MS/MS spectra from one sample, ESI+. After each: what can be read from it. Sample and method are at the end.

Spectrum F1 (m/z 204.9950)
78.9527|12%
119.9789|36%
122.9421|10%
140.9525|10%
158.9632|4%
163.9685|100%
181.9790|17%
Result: Likely inorganic or metal-containing ion. (p = 0.80). Observed at 3.6 min.

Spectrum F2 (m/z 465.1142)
137.0234|20% (C7H5O3+)
150.0553|5% (C8H8NO2+)
178.0500|12% (C9H8NO3+)
196.0605|16% (C9H10NO4+)
224.0555|100% (C10H10NO5+)
Result: [M+H]+ of C20H20N2O11; best candidate, uncertain: 2,3-dihydroxy-N-benzoylserine dimer, O=C(NC(COC(=O)C(CO)NC(=O)c1cccc(O)c1O)C(=O)O)c1cccc(O)c1O. (p = 0.58). Observed at 4.0 min.
Ranked candidates for C20H20N2O11 [M+H]+: 0.58 2,3-dihydroxy-N-benzoylserine dimer, O=C(NC(COC(=O)C(CO)NC(=O)c1cccc(O)c1O)C(=O)O)c1cccc(O)c1O | 0.42 something else

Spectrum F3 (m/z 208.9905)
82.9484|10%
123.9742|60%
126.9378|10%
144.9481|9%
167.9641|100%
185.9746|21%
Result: Likely inorganic or metal-containing ion. (p = 0.80). Observed at 4.1 min.

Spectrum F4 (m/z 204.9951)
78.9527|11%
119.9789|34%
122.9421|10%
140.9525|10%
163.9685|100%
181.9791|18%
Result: Likely inorganic or metal-containing ion. (p = 0.80). Observed at 4.2 min.

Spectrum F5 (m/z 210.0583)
91.0217|11% (C3H7OS+)
120.0446|13% (C7H6NO+ (C3H6OS lost))
168.9681|1%
210.0584|100% (C10H12NO2S+ precursor)
Result: Tentatively Aerugine, OCC1CSC(c2ccccc2O)=N1 or a related isomer (C10H11NO2S, [M+H]+). (p = 0.51). Observed at 4.3 min.
Ranked candidates for C10H11NO2S [M+H]+: 0.44 Aerugine, OCC1CSC(c2ccccc2O)=N1 | 0.56 something else

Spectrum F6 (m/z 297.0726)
144.0479|23% (C6H10NOS+)
173.0711|8% (C10H9N2O+)
178.0356|6% (C6H12NOS2+)
190.0322|100% (C10H8NOS+)
207.0592|5% (C10H11N2OS+ (C3H6OS lost))
297.0727|71% (C13H17N2O2S2+ precursor)
Result: Likely OCC1CSC(C2CSC(c3ccccc3O)=N2)N1 (C13H16N2O2S2, [M+H]+). Class: Phenols. (p = 0.78). Observed at 4.4 min.
Ranked candidates for C13H16N2O2S2 [M+H]+: 0.78 OCC1CSC(C2CSC(c3ccccc3O)=N2)N1 | 0.22 something else

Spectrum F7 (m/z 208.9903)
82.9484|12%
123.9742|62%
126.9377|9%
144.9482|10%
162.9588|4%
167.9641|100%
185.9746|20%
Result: Likely inorganic or metal-containing ion. (p = 0.80). Observed at 4.6 min.

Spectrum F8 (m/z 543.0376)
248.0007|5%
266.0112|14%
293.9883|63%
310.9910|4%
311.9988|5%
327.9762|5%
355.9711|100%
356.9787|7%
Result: Likely inorganic or metal-containing ion. (p = 0.80). Observed at 4.7 min.

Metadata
Species: Escherichia coli
Instrument: Q Exactive
Preparation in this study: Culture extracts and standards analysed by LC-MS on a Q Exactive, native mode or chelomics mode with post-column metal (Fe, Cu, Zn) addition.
Treatment: domoic acid
Method: native metabolomics
Material: culture extract
Strain: Nissle
Data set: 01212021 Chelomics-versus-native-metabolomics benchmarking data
